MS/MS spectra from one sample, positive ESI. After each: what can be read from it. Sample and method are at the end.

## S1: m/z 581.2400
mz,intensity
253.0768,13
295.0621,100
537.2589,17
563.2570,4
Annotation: Tentative composition C33H33N4O6+. A better scan would help confirm this. (p = 0.73). Retention time: 2.4 min.

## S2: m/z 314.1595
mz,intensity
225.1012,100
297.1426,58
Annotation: Ion formula C15H24NO6+; adduct and structure open. A better scan would help confirm this. Retention time: 3.7 min.

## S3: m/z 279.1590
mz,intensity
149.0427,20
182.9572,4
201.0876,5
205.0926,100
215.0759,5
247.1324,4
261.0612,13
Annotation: Tentative composition C16H23O4+. A better scan would help confirm this. Much of the strong signal is not assigned to this ion. Retention time: 2.2 min.

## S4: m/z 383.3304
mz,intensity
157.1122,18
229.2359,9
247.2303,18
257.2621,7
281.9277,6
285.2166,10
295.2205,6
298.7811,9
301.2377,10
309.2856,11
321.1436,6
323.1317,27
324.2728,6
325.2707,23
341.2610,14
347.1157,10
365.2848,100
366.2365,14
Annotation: Tentative composition C27H43O+. A better scan would help confirm this. Much of the strong signal is not assigned to this ion. Retention time: 1.9 min.

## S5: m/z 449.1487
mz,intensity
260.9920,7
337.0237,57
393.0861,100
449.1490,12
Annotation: Precursor loses C4H8 to 393.0861. Formula candidates: C20H25N4O6S+, score 0.10. Retention time: 3.1 min.

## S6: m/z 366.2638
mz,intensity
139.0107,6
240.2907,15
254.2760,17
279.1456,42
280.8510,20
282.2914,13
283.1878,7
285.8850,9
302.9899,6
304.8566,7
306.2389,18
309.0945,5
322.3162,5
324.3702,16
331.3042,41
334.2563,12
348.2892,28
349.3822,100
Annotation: Tentative composition C21H36NO4+. A better scan would help confirm this. Much of the strong signal is not assigned to this ion. Retention time: 2.0 min.

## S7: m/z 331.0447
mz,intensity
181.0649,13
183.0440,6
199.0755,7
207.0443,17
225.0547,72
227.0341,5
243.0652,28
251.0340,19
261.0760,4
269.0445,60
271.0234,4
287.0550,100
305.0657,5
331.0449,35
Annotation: Precursor loses CO2 to 287.0550. Formula candidates: C16H11O8+, score 0.89. Under C16H11O8+: fragment formulas: 287.0550 C15H11O6+, 225.0547 C14H9O3+. Retention time: 2.2 min.

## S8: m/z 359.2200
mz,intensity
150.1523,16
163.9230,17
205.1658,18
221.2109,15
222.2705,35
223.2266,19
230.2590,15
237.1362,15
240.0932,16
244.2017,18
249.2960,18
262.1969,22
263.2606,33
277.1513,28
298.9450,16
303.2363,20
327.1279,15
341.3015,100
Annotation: Tentative composition C22H31O4+. A better scan would help confirm this. Much of the strong signal is not assigned to this ion. Retention time: 3.8 min.

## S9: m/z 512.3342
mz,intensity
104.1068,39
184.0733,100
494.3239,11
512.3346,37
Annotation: Precursor loses H2O to 494.3239. A weak lead: LPC 16:0;O, C24H50NO8P, [M+H]+. (p = 0.99). Retention time: 3.6 min.

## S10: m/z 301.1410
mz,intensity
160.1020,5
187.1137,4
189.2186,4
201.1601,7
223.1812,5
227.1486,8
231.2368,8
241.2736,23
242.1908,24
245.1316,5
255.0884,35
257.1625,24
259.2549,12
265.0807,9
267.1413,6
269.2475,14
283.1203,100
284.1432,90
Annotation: Ion formula C16H22NaO4+; adduct and structure open. Another ion of the same compound would help confirm this. Much of the strong signal is not assigned to this ion. Retention time: 2.9 min.

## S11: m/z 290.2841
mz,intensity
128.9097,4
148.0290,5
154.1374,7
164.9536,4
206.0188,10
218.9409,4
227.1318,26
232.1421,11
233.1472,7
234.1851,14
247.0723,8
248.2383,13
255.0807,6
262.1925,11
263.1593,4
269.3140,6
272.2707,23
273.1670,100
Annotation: Precursor loses C3H6 to 248.2383. Tentative composition C20H36N+. Much of the strong signal is not assigned to this ion. Retention time: 1.6 min.

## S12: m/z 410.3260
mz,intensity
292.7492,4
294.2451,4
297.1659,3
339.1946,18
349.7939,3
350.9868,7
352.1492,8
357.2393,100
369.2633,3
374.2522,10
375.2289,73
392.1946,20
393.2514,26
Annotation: Tentative composition C24H44NO4+. A better scan would help confirm this. Much of the strong signal is not assigned to this ion. Retention time: 3.9 min.

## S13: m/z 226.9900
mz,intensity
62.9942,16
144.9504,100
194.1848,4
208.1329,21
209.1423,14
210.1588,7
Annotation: Reads as inorganic or metal-containing ion. A better scan would help confirm this. (p = 0.78). Retention time: 2.7 min.

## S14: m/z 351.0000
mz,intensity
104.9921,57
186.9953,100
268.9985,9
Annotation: Probably not a sample metabolite as such: salt cluster ion, C8H12O8Na5+. (p = 0.97). Retention time: 2.7 min.

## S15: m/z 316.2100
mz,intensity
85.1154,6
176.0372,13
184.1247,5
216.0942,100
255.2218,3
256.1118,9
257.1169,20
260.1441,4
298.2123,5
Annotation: Tentative composition C16H30NO5+. A better scan would help confirm this. Much of the strong signal is not assigned to this ion. Retention time: 3.2 min.

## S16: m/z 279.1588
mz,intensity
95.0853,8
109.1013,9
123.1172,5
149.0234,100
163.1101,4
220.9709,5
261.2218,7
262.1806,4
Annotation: Peaks explained: 149.0234 C8H5O3+, 123.1172 C9H15+, 109.1013 C8H13+, 95.0853 C7H11+. Tentatively Dibutyl phthalate, CCCCOC(=O)c1ccccc1C(=O)OCCCC or a related isomer (C16H22O4, [M+H]+). Class: Benzene and substituted derivatives. (p = 0.50). Retention time: 3.9 min.
Possible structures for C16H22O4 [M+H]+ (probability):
Dibutyl phthalate, CCCCOC(=O)c1ccccc1C(=O)OCCCC (0.50)
Diisobutyl phthalate, CC(C)COC(=O)c1ccccc1C(=O)OCC(C)C (0.07)
MEHP, CCCCC(CC)COC(=O)c1ccccc1C(=O)O (0.05)
something else (0.38)

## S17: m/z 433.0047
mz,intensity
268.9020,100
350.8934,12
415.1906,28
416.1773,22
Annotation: Probably not a sample metabolite as such: salt cluster ion, C10H15O10Na6+. A better scan would help confirm this. (p = 0.85). Retention time: 2.8 min.

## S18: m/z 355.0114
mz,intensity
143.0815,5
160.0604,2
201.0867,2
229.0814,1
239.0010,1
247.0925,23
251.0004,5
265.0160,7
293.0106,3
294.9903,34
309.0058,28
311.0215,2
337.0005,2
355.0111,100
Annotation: Precursor loses CH2O2 to 309.0058, C2H4O2 to 294.9903. Small ions: 143.0815 C6H11N2O2+. Retention time: 2.1 min.

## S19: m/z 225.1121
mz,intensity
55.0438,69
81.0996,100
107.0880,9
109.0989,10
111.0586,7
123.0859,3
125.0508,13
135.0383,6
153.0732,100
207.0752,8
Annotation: Tentative composition C12H17O4+. A better scan would help confirm this. Much of the strong signal is not assigned to this ion. Retention time: 3.7 min.

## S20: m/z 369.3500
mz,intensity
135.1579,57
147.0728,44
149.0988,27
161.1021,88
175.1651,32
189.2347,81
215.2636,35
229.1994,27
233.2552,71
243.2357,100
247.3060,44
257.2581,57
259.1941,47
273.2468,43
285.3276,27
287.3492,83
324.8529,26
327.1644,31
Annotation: Tentative composition C27H45+. A better scan would help confirm this. Much of the strong signal is not assigned to this ion. Retention time: 2.1 min.

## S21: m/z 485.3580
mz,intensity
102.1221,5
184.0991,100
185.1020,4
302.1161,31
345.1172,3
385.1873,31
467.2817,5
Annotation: C26H49N2O6+; most likely C26H48N2O6 as [M+H]+. No structure assigned. A better scan would help confirm this. (p = 0.88). Retention time: 3.5 min.
Possible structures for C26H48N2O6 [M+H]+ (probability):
CC1(C)CC(OC(=O)CCC(=O)OC2CC(C)(C)N(CCO)C(C)(C)C2)CC(C)(C)N1CCO (0.40)
CCON1C(C)(C)CC(OC(=O)CCC(=O)OC2CC(C)(C)N(OCC)C(C)(C)C2)CC1(C)C (0.04)
something else (0.56)

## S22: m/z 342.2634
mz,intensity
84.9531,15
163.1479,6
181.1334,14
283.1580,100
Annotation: Tentative composition C19H36NO4+. A better scan would help confirm this. Much of the strong signal is not assigned to this ion. Retention time: 3.9 min.

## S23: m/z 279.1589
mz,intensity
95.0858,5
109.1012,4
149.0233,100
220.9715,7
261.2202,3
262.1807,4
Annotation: Fragment formulas: 149.0233 C8H5O3+, 95.0858 C7H11+. C16H23O4+; most likely C16H22O4 as [M+H]+. No structure assigned. (p = 0.95). Retention time: 3.3 min.
Possible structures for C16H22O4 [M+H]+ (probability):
Dibutyl phthalate, CCCCOC(=O)c1ccccc1C(=O)OCCCC (0.30)
Diisobutyl phthalate, CC(C)COC(=O)c1ccccc1C(=O)OCC(C)C (0.11)
MEHP, CCCCC(CC)COC(=O)c1ccccc1C(=O)O (0.08)
Octyl hydrogen phthalate, CCCCCCCCOC(=O)c1ccccc1C(=O)O (0.05)
something else (0.46)

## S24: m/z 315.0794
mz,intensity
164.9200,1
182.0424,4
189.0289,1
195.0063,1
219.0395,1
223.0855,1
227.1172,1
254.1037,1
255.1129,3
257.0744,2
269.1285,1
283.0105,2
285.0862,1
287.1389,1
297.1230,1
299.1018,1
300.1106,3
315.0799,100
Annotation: Ion formula C10H16N2NaO8+; adduct and structure open. Another ion of the same compound would help confirm this. Retention time: 2.4 min.

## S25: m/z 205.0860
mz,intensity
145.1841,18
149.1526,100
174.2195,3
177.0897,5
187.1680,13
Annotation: Tentative composition C12H13O3+. A better scan would help confirm this. Much of the strong signal is not assigned to this ion. Retention time: 3.2 min.

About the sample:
Organism or sample type: Homo sapiens
Acquired on: LTQ Velos ETD
Sample: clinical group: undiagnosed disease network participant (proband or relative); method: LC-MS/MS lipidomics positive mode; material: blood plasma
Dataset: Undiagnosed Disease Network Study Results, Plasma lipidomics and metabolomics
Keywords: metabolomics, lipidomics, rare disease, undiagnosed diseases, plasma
